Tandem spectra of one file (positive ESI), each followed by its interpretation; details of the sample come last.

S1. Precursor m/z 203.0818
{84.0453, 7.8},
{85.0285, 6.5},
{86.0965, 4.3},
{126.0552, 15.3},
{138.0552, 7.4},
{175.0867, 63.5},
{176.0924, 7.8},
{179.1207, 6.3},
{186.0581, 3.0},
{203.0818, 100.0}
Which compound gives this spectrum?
Tentative composition C11H11N2O2+. The call may need more than this one scan. Estimated probability 0.67. RT 157 s.
Structure candidates for C11H10N2O2 [M+H]+, most likely first: 0.14 2-(4-methylquinazolin-2-yl)acetic acid, Cc1nc(CC(=O)O)nc2ccccc12 | 0.86 something else
Annotated peaks: 203.0818 precursor | 175.0867 C10H11N2O+ (CO lost) | 138.0552 C7H8NO2+ (C4H3N lost) | 126.0552 C6H8NO2+ (C5H3N lost) | 85.0285 C4H5O2+ (C7H6N2 lost) | 84.0453 C4H6NO+ (C7H5NO lost)

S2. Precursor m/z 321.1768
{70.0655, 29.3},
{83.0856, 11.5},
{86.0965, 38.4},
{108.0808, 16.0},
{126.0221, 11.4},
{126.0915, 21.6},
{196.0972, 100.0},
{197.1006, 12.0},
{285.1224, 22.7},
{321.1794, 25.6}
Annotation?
Low-mass fragments fit 108.0808 C7H10N+, 86.0965 C5H12N+, 83.0856 C6H11+, 70.0655 C4H8N+. Tentative formulas, best first: C12H25N4O6+ 0.10. RT 164 s.

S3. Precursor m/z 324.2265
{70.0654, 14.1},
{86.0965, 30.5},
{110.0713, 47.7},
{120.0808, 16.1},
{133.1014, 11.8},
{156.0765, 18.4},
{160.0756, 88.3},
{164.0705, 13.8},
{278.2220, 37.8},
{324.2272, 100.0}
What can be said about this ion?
C17H30N3O3+; most likely C17H29N3O3 as [M+H]+. No structure assigned. A better scan would help confirm this. Estimated probability 0.77. RT 171 s.
Structure candidates for C17H29N3O3 [M+H]+, most likely first: 0.11 His-C11:0, CCCCCCCCCCC(=O)NC(Cc1ncc[nH]1)C(=O)O | 0.89 something else
Annotated peaks: 324.2272 precursor | 278.2220 C16H28N3O+ (CH2O2 lost) | 164.0705 C9H10NO2+ (C8H20N2O lost) | 160.0756 C10H10NO+ (C7H20N2O2 lost) | 156.0765 C6H10N3O2+ (C11H20O lost) | 133.1014 C10H13+ (C7H17N3O3 lost) | 120.0808 C8H10N+ | 110.0713 C5H8N3+ | 86.0965 C5H12N+ | 70.0654 C4H8N+

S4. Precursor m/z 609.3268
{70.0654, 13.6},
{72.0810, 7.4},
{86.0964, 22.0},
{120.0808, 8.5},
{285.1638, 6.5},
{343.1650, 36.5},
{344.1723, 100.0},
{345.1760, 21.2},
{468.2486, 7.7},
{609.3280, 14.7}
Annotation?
Tentative composition C33H45N4O7+. Estimated probability 0.79. RT 174 s.
Annotated peaks: 609.3280 precursor | 468.2486 C26H34N3O5+ (C7H11NO2 lost) | 344.1723 C16H26NO7+ | 343.1650 C19H23N2O4+ | 285.1638 C22H21+ | 120.0808 C8H10N+ | 86.0964 C5H12N+ | 72.0810 C4H10N+ | 70.0654 C4H8N+

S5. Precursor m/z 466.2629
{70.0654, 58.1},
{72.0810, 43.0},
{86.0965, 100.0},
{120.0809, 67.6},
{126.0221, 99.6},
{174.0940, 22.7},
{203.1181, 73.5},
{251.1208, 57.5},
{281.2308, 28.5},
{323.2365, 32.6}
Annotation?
Composition C25H40NO5S+; not identified further. A better scan would help confirm this. Estimated probability 0.96. RT 175 s.
Annotated peaks: 323.2365 C23H31O+ (C2H9NO4S lost) | 281.2308 C18H33S+ (C7H7NO5 lost) | 174.0940 C8H16NOS+ | 126.0221 C2H8NO3S+ | 120.0809 C8H10N+ | 86.0965 C5H12N+ | 72.0810 C4H10N+ | 70.0654 C4H8N+

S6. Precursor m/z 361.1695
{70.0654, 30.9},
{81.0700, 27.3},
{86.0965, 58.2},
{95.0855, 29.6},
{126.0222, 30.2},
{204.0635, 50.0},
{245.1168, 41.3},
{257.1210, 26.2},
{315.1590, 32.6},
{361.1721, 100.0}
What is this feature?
Low-mass fragments fit 95.0855 C7H11+, 86.0965 C5H12N+, 81.0700 C6H9+, 70.0654 C4H8N+. Tentative formulas, best first: C18H25N4O2S+ 0.11. RT 178 s.

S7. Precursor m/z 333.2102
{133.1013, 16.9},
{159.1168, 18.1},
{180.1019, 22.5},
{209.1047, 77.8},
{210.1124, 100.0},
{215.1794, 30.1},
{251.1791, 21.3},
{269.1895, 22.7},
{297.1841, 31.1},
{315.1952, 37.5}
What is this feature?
Low-mass fragments fit 159.1168 C12H15+, 133.1013 C10H13+. RT 179 s.

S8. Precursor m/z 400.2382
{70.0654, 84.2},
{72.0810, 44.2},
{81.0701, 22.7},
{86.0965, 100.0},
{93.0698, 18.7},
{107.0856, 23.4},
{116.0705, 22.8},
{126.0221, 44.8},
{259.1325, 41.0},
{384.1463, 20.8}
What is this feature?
Low-mass fragments fit 116.0705 C5H10NO2+, 107.0856 C8H11+, 93.0698 C7H9+, 86.0965 C5H12N+, 81.0701 C6H9+, 72.0810 C4H10N+, 70.0654 C4H8N+. RT 180 s.

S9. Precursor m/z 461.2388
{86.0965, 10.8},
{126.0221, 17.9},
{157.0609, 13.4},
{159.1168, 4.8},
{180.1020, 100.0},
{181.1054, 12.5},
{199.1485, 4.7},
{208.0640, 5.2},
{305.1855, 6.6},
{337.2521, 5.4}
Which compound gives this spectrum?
Low-mass fragments fit 157.0609 C6H9N2O3+, 86.0965 C5H12N+. Tentative formulas, best first: C23H33N4O6+ 0.10. RT 182 s.

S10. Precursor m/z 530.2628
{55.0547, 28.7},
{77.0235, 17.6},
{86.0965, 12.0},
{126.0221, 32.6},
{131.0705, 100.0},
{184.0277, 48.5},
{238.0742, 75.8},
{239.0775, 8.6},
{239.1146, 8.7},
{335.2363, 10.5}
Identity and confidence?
Low-mass fragments fit 86.0965 C5H12N+, 77.0235 C2H5O3+, 55.0547 C4H7+. RT 189 s.

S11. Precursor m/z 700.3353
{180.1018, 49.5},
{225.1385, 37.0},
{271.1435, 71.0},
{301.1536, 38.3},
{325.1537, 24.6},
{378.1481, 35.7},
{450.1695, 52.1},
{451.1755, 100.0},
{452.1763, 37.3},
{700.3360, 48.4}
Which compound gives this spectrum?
Unknown. RT 193 s.

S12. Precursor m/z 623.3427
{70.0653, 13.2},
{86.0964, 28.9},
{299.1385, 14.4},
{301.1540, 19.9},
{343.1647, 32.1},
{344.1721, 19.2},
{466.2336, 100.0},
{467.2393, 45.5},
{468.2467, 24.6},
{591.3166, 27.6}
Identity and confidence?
Tentative composition C34H47N4O7+. Estimated probability 0.66. RT 196 s.
Annotated peaks: 591.3166 C33H43N4O6+ (CH4O lost) | 468.2467 C26H34N3O5+ (C8H13NO2 lost) | 466.2336 C26H32N3O5+ (C8H15NO2 lost) | 344.1721 C16H26NO7+ | 343.1647 C19H23N2O4+ | 301.1540 C17H21N2O3+ | 299.1385 C17H19N2O3+ | 86.0964 C5H12N+ | 70.0653 C4H8N+

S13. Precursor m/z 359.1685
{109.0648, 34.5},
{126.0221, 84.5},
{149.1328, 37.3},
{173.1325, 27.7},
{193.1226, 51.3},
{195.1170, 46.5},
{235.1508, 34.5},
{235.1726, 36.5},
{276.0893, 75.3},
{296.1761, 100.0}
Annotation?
Low-mass fragments fit 173.1325 C13H17+, 149.1328 C11H17+. RT 197 s.

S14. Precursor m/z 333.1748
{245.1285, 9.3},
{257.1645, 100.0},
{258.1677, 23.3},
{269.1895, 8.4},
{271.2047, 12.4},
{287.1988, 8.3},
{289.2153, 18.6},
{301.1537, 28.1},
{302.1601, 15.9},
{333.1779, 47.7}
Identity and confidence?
Unknown. RT 201 s.

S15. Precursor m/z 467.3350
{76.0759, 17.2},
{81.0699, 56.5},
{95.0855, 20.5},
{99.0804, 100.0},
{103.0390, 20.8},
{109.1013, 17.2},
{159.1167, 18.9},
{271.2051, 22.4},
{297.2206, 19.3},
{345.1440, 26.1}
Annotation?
Low-mass fragments fit 159.1167 C12H15+, 109.1013 C8H13+, 103.0390 C4H7O3+, 95.0855 C7H11+, 81.0699 C6H9+, 76.0759 C3H10NO+. RT 210 s.

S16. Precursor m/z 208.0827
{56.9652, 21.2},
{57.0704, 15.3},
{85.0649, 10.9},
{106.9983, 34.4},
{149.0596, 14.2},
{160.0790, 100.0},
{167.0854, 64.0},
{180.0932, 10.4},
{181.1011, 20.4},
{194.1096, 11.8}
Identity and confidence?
Tentative composition C8H18NOS2+. The call may need more than this one scan. Estimated probability 0.83. RT 216 s.
Annotated peaks: 160.0790 C7H14NOS+ (CH4S lost) | 106.9983 C3H7S2+ (C5H11NO lost) | 85.0649 C5H9O+ (C3H9NS2 lost) | 57.0704 C4H9+ (C4H9NOS2 lost)

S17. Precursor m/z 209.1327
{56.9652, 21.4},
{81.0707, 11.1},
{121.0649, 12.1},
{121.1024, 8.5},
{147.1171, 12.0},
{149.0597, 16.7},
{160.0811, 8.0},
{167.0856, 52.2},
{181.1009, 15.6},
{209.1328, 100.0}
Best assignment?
Tentative composition C16H17+. The call may need more than this one scan. RT 217 s.

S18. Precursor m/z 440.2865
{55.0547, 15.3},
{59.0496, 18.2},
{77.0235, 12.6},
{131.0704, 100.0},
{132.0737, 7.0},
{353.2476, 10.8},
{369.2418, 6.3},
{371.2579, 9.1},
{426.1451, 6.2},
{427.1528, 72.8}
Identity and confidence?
Tentative composition C20H42NO9+. Estimated probability 0.70. RT 219 s.
Annotated peaks: 131.0704 C6H11O3+ | 77.0235 C2H5O3+ | 59.0496 C3H7O+ | 55.0547 C4H7+

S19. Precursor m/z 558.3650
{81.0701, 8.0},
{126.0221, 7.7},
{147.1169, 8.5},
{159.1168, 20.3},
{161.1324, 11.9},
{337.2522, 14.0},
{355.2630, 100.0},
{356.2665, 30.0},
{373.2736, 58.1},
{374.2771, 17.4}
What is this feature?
C29H52NO9+; most likely C29H48O9 as [M+NH4]+. No structure assigned. Much of the strong signal is not assigned to this ion. RT 225 s.

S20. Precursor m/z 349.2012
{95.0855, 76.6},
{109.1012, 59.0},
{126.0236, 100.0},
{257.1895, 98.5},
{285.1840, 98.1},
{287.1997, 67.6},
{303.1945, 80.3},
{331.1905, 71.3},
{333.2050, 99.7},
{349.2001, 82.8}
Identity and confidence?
C20H29O5+; most likely C20H28O5 as [M+H]+. No structure assigned. Estimated probability 0.80. RT 227 s.
Annotated peaks: 349.2001 precursor | 331.1905 C20H27O4+ (H2O lost) | 303.1945 C19H27O3+ (CH2O2 lost) | 287.1997 C19H27O2+ (CH2O3 lost) | 285.1840 C19H25O2+ (CH2O2 + H2O lost) | 257.1895 C18H25O+ (C2H4O4 lost) | 109.1012 C8H13+ | 95.0855 C7H11+

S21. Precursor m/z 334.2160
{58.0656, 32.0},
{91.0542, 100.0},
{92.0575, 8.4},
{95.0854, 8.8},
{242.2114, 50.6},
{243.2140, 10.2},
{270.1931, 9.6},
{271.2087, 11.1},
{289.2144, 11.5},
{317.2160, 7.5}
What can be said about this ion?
Low-mass fragments fit 95.0854 C7H11+, 91.0542 C7H7+, 58.0656 C3H8N+. Tentative formulas, best first: C15H32N3O3S+ 0.16. RT 232 s.

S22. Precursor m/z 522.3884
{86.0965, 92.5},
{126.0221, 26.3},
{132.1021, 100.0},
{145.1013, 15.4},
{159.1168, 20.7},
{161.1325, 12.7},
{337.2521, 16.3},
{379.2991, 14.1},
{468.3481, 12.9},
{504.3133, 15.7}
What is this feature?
Low-mass fragments fit 161.1325 C12H17+, 159.1168 C12H15+, 145.1013 C11H13+, 86.0965 C5H12N+. Tentative formulas, best first: C27H57NO6P+ 0.21. RT 254 s.

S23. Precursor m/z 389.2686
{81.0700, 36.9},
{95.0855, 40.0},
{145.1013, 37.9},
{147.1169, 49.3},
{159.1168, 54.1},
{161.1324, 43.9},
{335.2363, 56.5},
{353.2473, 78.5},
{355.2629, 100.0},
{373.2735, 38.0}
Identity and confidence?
Composition C24H37O4+; not identified further. Estimated probability 1.00. RT 257 s.
Annotated peaks: 353.2473 C24H33O2+ (2 H2O lost) | 335.2363 C24H31O+ (3 H2O lost) | 161.1324 C12H17+ | 159.1168 C12H15+ | 147.1169 C11H15+ | 145.1013 C11H13+ | 95.0855 C7H11+ | 81.0700 C6H9+

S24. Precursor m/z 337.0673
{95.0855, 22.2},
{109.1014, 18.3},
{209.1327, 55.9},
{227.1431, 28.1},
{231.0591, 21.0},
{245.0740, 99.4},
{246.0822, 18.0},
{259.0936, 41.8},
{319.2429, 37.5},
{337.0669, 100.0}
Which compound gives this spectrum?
Low-mass fragments fit 109.1014 C8H13+, 95.0855 C7H11+. RT 258 s.

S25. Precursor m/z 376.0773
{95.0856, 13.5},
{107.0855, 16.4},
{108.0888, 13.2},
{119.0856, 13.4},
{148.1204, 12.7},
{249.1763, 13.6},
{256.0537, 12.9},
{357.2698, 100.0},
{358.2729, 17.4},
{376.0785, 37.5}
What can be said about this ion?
Low-mass fragments fit 119.0856 C9H11+, 107.0855 C8H11+, 95.0856 C7H11+. RT 259 s.

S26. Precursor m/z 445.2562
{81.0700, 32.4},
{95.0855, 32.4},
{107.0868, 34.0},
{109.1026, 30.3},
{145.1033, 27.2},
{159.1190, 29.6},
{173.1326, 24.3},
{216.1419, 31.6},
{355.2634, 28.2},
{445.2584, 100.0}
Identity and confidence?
Composition C24H38NaO6+; not identified further. Another ion of the same compound would help confirm this. RT 259 s.

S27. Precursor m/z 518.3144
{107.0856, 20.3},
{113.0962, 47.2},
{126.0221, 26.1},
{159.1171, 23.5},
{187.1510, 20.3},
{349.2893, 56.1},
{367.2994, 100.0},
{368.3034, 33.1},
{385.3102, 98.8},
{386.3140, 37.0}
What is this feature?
Composition C26H48NO7S+; not identified further. Likely class: Steroids and steroid derivatives. Estimated probability 0.97. RT 268 s.
Annotated peaks: 187.1510 C11H23S+ | 159.1171 C12H15+ | 113.0962 C7H13O+ | 107.0856 C8H11+

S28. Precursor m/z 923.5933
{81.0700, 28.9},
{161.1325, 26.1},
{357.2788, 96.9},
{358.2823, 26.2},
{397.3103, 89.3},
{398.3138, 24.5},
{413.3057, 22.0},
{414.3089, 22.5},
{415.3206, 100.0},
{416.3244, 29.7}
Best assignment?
Low-mass fragments fit 161.1325 C12H17+, 81.0700 C6H9+. RT 273 s.

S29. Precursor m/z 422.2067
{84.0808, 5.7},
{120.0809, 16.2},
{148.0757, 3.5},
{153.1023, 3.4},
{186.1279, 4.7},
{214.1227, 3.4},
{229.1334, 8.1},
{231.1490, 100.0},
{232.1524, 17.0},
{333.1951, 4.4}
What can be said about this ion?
Tentative composition C24H28N3O4+. Estimated probability 0.66. RT 280 s.
Annotated peaks: 333.1951 C22H25N2O+ (C2H3NO3 lost) | 231.1490 C14H19N2O+ (C10H9NO3 lost) | 229.1334 C14H17N2O+ (C10H11NO3 lost) | 186.1279 C13H16N+ | 120.0809 C8H10N+ | 84.0808 C5H10N+

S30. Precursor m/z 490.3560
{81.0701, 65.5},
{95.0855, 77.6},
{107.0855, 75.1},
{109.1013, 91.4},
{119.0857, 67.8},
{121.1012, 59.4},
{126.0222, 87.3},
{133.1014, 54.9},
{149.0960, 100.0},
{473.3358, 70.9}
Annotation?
Low-mass fragments fit 133.1014 C10H13+, 121.1012 C9H13+, 119.0857 C9H11+, 109.1013 C8H13+, 107.0855 C8H11+, 95.0855 C7H11+, 81.0701 C6H9+. RT 282 s.

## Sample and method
Sample origin: Mus musculus
Mass spectrometer: Q-Exactive
Preparation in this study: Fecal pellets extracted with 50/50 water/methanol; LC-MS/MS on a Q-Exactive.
Latitude and longitude as deposited: 32.84 N, 117.26 W
Extract: 50/50 water/methanol
Dose: 8 weeks
Genotype: LDLR knockout
Material: feces
Medium: high-fat diet
Time: collection 2
Treatment: intermittent hypoxia (IHH)
Setting: In chamber
Cage: 2
Title: Mouse Fecal Metabolites
